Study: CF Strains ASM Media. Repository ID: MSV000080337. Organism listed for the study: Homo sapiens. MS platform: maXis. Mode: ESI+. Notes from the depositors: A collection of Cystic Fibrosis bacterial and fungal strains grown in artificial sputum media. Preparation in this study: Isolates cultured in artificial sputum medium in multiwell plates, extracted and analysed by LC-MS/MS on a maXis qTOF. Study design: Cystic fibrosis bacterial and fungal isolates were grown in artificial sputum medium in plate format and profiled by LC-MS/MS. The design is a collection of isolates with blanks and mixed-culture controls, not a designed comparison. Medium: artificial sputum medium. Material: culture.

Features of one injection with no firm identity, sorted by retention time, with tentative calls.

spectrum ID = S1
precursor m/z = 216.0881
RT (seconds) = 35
76.018 | 9 / 81.043 | 6 / 91.027 | 7 / 93.032 | 14 / 107.078 | 8 /
109.029 | 15 / 118.041 | 12 / 119.034 | 8 / 131.063 | 5 / 132.068 | 6 /
143.060 | 9 <C9H7N2+ (loss of CH3N3O)> / 145.051 | 12 <C7H5N4+ (loss of C3H5NO)> / 145.076 | 11 <C9H9N2+ (loss of CHN3O)> / 146.060 | 11 / 152.037 | 8 /
158.070 | 5 / 164.032 | 8 / 172.061 | 82 <C8H6N5+ (loss of C2H4O)> / 172.946 | 8 / 173.069 | 100 /
174.072 | 17 / 186.076 | 9 <C9H8N5+ (loss of CH2O)> / 187.083 | 8 / 199.061 | 7 <C10H7N4O+ (loss of NH3)>
//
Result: Best ion formula, uncertain: C10H10N5O+. Confidence 0.53.
Ranked candidates for C10H9N5O [M+H]+: 0.07 kinetin, c1coc(CNc2[nH]cnc3ncnc2-3)c1; 0.04 O=CCCc1cnc2c3[nH]cnc3ncn12 (in silico); 0.03 COc1ccn(-c2ncnc3nc[nH]c23)c1 (in silico); 0.86 something else

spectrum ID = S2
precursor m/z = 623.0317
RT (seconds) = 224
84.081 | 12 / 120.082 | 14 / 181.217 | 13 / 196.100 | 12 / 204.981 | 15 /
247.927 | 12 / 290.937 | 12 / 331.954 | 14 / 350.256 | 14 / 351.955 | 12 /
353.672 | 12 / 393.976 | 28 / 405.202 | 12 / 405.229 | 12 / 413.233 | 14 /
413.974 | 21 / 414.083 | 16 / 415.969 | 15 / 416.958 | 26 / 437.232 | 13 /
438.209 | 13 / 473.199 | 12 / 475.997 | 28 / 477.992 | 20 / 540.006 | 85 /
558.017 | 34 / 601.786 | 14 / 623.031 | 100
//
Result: Fragments with one fitting formula: 120.082 C8H10N+, 84.081 C5H10N+. Commonly read as 120.082 (phenylalanine immonium), though other structures fit. No formula scored well. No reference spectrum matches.

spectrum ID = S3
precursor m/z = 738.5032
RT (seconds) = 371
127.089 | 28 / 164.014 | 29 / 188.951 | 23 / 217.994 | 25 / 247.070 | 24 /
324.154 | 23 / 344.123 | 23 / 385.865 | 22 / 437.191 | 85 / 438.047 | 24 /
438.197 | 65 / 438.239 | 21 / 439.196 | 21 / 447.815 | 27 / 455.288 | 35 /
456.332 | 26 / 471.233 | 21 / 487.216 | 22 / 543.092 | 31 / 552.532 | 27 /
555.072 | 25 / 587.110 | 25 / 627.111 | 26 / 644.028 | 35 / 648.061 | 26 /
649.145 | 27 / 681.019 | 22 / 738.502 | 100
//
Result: Best ion formula, uncertain: C41H73NO8P+. This scan alone may not settle the call.
